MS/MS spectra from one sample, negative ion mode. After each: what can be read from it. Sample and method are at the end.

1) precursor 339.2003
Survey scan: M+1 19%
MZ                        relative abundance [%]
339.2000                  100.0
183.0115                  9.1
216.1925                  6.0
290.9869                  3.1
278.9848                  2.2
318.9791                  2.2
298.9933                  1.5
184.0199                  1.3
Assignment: C19H31O3S-; most likely C19H32O3S as [M-H]-. No structure assigned. Eluted at 945 s.

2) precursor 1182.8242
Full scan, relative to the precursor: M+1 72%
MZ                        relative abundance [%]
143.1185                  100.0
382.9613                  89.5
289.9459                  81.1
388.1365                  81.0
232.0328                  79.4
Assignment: Tentative composition C62H108N11O11-. Another ion of the same compound would help confirm this. Eluted at 949 s.

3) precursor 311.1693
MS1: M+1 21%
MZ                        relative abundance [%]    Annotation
311.1691                  100.0                     C17H27O3S- (precursor)
183.0119                  8.5                       C8H7O3S-
290.9851                  4.0
184.0190                  1.9
244.9850                  0.9
98.9551                   0.9
250.9918                  0.7
271.0015                  0.6
262.9920                  0.6
155.0169                  0.6                       C7H7O2S-
170.0037                  0.5
219.8090                  0.5
88.0584                   0.5
Assignment: Tentatively 4-undecan-3-ylbenzenesulfonic acid, CCCCCCCCC(CC)c1ccc(S(=O)(=O)O)cc1 or a related isomer (C17H28O3S, [M-H]-). Likely class: Benzene and substituted derivatives. Eluted at 951 s.
Ranked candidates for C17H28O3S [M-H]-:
  C11-LAS, CCCCCCC(CCCC)c1ccc(S(=O)(=O)O)cc1, p=7%
  4-undecan-2-ylbenzenesulfonic acid, CCCCCCCCCC(C)c1ccc(S(=O)(=O)O)cc1, p=6%
  4-undecan-3-ylbenzenesulfonic acid, CCCCCCCCC(CC)c1ccc(S(=O)(=O)O)cc1, p=6%
  something else, p=81%

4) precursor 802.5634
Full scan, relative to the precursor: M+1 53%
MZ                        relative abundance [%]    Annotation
279.2331                  100.0                     C18H31O2-
61.0096                   99.3
712.5886                  83.3
255.2340                  67.5                      C16H31O2-
284.9005                  49.1
Assignment: Tentatively the lipid PC 34:2 (C42H80NO8P, [M+HCOO]-). Eluted at 951 s.

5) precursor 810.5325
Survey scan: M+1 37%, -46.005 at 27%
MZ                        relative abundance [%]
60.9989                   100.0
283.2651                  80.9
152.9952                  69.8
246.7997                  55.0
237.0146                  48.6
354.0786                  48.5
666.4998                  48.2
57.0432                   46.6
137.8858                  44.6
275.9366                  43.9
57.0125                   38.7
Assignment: Composition C44H77NO10P-; not identified further. A better scan would help confirm this. Some main peaks are unassigned, so the spectrum may be mixed. Eluted at 951 s.

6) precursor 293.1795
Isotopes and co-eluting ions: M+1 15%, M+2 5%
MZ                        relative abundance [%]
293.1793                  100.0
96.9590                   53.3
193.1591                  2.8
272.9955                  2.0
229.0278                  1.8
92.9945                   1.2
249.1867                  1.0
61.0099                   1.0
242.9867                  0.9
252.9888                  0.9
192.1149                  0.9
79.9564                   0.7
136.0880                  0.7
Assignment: C14H29O4S-; most likely C14H30O4S as [M-H]-. No structure assigned. Eluted at 955 s.

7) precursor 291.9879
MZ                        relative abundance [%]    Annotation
291.9875                  100.0                     C8H4F6NO2S- (precursor)
228.0252                  92.6                      C8H4F6N- loss of O2S
61.0014                   3.7
252.9888                  2.2
77.9645                   2.0
Assignment: Tentative composition C8H4F6NO2S-. Likely class: Benzene and substituted derivatives. Eluted at 962 s.

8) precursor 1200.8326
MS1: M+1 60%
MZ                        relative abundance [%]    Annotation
786.6408                  100.0
192.1621                  91.0                      C9H22NO3-
452.5026                  87.2
166.9144                  77.0
Assignment: Tentatively CC=CCC(C)C(O)C1C(=O)NC(CC)C(=O)N(C)CC(=O)N(C)C(C(C)CC)C(=O)NC(C(C)C)C(=O)N(C)C(CC(C)C)C(=O)NC(C)C(=O)NC(C)C(=O)N(C)C(CC(C)C)C(=O)N(C)C(CC(C)C)C(=O)N(C)C(C(C)C)C(=O)N1C or a related isomer (C62H111N11O12, [M-H]-). Eluted at 963 s.

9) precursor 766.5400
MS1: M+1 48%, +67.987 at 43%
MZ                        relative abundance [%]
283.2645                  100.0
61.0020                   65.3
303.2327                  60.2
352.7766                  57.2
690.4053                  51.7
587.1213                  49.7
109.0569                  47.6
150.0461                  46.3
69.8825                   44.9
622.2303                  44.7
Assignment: Likely the lipid PE 38:4 (C43H78NO8P, [M-H]-). Some main peaks are unassigned, so the spectrum may be mixed. Eluted at 970 s.

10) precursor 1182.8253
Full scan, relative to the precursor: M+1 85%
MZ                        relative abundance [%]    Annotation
713.3851                  100.0                     C31H53N8O11-
197.1306                  57.8                      C10H17N2O2-
380.9730                  54.3
203.0376                  51.0
256.2061                  48.4
460.0259                  46.9
Assignment: Tentative composition C62H108N11O11-. Another ion of the same compound would help confirm this. Eluted at 971 s.

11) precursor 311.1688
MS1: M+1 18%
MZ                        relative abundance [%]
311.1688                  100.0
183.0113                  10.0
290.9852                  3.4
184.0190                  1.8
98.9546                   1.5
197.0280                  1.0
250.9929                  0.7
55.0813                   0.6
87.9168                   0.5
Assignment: Composition C17H27O3S-; not identified further. Eluted at 973 s.

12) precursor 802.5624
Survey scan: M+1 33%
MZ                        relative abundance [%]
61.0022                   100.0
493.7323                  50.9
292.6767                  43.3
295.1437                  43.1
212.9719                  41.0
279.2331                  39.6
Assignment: Tentative composition C43H81NO10P-. Some main peaks are unassigned, so the spectrum may be mixed. Eluted at 973 s.

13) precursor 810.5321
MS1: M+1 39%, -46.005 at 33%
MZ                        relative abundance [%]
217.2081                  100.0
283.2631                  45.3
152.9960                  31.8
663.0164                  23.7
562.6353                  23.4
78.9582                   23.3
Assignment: Tentative composition C44H77NO10P-. A better scan would help confirm this. Eluted at 975 s.

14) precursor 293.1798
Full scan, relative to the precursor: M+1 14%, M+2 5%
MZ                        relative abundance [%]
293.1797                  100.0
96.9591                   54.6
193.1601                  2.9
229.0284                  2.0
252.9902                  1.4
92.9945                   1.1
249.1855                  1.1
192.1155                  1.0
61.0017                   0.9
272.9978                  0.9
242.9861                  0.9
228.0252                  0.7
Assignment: C14H29O4S-; most likely C14H30O4S as [M-H]-. No structure assigned. Eluted at 977 s.

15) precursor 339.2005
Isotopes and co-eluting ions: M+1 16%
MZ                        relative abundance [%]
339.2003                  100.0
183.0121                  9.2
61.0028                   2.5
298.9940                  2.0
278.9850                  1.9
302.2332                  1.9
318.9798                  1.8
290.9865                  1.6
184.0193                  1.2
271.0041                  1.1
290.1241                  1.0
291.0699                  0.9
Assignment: C19H31O3S-; most likely C19H32O3S as [M-H]-. No structure assigned. Eluted at 978 s.

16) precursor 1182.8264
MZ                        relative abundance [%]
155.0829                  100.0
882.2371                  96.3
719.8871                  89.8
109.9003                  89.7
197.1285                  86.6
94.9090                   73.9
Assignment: Tentative composition C62H108N11O11-. Another ion of the same compound would help confirm this. Some main peaks are unassigned, so the spectrum may be mixed. Eluted at 983 s.

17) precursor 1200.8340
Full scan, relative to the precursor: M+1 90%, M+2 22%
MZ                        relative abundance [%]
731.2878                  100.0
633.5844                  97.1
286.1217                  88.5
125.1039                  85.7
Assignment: Tentative composition C62H110N11O12-. Some main peaks are unassigned, so the spectrum may be mixed. Eluted at 985 s.

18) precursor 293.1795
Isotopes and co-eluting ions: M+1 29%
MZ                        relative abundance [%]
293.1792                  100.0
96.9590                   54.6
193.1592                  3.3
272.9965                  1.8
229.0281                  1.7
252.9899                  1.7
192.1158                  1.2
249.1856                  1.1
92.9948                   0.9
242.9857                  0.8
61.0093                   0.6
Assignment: C14H29O4S-; most likely C14H30O4S as [M-H]-. No structure assigned. Eluted at 988 s.

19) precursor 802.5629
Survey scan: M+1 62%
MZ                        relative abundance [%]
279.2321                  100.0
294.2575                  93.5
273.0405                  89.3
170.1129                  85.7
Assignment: Tentative composition C43H81NO10P-. Eluted at 995 s.

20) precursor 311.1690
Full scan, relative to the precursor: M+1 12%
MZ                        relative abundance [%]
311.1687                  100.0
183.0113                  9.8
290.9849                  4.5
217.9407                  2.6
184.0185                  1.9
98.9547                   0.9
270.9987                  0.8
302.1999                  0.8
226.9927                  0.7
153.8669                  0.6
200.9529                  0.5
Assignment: C17H27O3S-; most likely C17H28O3S as [M-H]-. No structure assigned. Eluted at 997 s.

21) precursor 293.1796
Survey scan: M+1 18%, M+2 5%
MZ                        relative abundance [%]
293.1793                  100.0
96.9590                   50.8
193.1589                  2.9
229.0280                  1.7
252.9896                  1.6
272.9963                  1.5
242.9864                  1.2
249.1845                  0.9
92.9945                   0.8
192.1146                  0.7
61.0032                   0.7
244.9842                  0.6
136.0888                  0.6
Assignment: C14H29O4S-; most likely C14H30O4S as [M-H]-. No structure assigned. Eluted at 999 s.

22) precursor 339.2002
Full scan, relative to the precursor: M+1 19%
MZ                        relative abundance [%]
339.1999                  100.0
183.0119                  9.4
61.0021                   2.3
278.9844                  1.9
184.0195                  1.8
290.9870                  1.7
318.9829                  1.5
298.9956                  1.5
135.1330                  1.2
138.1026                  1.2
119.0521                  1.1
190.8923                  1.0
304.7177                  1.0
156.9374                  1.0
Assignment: C19H31O3S-; most likely C19H32O3S as [M-H]-. No structure assigned. Eluted at 1001 s.

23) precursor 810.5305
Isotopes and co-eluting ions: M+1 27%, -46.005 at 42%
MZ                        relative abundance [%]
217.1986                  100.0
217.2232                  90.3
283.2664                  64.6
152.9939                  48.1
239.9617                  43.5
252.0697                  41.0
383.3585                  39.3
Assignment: Tentative composition C44H77NO10P-. Eluted at 1004 s.

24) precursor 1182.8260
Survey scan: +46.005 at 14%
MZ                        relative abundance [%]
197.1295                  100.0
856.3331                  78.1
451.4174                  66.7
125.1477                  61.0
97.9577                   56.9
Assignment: Tentative composition C62H108N11O11-. Another ion of the same compound would help confirm this. Some main peaks are unassigned, so the spectrum may be mixed. Eluted at 1005 s.

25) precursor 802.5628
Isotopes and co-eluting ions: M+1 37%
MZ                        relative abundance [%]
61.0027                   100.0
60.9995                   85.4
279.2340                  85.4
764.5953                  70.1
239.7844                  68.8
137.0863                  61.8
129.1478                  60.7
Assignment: Tentative composition C43H81NO10P-. Some main peaks are unassigned, so the spectrum may be mixed. Eluted at 1007 s.

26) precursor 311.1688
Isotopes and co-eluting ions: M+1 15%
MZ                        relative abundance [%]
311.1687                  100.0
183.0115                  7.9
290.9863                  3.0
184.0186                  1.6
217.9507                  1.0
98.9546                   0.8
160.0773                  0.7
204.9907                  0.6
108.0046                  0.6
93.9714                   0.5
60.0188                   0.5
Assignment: C17H27O3S-; most likely C17H28O3S as [M-H]-. No structure assigned. Eluted at 1008 s.

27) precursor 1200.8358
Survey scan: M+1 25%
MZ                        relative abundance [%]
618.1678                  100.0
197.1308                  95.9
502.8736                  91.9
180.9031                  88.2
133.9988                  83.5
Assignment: Composition C62H110N11O12-; not identified further. Some main peaks are unassigned, so the spectrum may be mixed. Eluted at 1008 s.

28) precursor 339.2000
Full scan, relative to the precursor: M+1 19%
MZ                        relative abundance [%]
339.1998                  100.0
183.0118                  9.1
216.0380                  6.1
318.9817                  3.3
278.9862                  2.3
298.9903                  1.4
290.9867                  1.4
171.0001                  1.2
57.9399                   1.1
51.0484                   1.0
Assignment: C19H31O3S-; most likely C19H32O3S as [M-H]-. No structure assigned. Eluted at 1012 s.

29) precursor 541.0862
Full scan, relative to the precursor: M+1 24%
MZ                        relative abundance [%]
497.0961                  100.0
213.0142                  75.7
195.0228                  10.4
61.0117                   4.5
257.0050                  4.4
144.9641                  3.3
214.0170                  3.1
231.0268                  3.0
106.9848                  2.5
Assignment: Mass differences fit CO2 to 497.0961. Formula candidates: C30H16F3N2O3S-, score 0.22. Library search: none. Eluted at 1014 s.

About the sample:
Organism: Mus musculus
Mass spectrometer: Thermo Q Exactive HF-X Orbitrap
Preparation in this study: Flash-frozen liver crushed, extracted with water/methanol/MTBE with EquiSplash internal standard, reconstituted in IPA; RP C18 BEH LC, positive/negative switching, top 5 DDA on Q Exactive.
Sample: genotype: p53 K316P mutant; method: reversed phase C18 lipidomics, positive/negative switching; extract: water/methanol/MTBE liquid-liquid partition; strain: C57BL/6J; material: liver
Study: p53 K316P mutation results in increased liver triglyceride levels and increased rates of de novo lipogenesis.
